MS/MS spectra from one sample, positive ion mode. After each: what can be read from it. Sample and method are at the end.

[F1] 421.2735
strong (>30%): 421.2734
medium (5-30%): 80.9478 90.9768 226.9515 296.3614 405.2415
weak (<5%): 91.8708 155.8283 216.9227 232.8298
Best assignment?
Best ion formula, uncertain: C28H37O3+. Another ion of the same compound would help confirm this. Retention time: 8.8 min.

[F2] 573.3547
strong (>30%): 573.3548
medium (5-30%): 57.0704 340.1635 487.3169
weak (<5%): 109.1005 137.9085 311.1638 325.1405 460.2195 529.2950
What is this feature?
Best ion formula, uncertain: C35H50NaO5+. Another ion of the same compound would help confirm this. Confidence 0.69. Retention time: 9.0 min.
Assigned peaks: 573.3548: C35H50NaO5+ precursor; 487.3169: C31H44NaO3+ (loss of C4H6O2); 340.1635: C19H25NaO4+•; 325.1405: C18H22NaO4+; 311.1638: C20H23O3+; 109.1005: C8H13+; 57.0704: C4H9+

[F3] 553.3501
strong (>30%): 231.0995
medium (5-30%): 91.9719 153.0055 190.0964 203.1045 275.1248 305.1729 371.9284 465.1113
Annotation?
Formula candidates: C32H50NaO6+ (score 0.12, explains 72%). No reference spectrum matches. Retention time: 9.2 min.

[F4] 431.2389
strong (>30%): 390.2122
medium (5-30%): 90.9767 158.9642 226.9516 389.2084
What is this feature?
Formula candidates: C20H35N2O8+ (score 0.09, explains 43%). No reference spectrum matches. Retention time: 8.4 min.

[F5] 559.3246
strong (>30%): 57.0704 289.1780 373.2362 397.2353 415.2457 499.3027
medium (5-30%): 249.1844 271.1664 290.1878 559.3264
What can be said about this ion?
C30H48NaO8+; most likely C30H48O8 as [M+Na]+. No structure assigned. Confidence 0.85. Retention time: 8.4 min.
Assigned peaks: 559.3264: C30H48NaO8+ precursor; 499.3027: C28H44NaO6+ (loss of C2H4O2); 415.2457: C23H36NaO5+; 397.2353: C23H34NaO4+; 290.1878: C18H26O3+•; 289.1780: C16H26NaO3+; 271.1664: C16H24NaO2+; 249.1844: C16H25O2+; 57.0704: C4H9+

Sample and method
Source given for the study: environmental samples
Acquired on: Q Exactive
This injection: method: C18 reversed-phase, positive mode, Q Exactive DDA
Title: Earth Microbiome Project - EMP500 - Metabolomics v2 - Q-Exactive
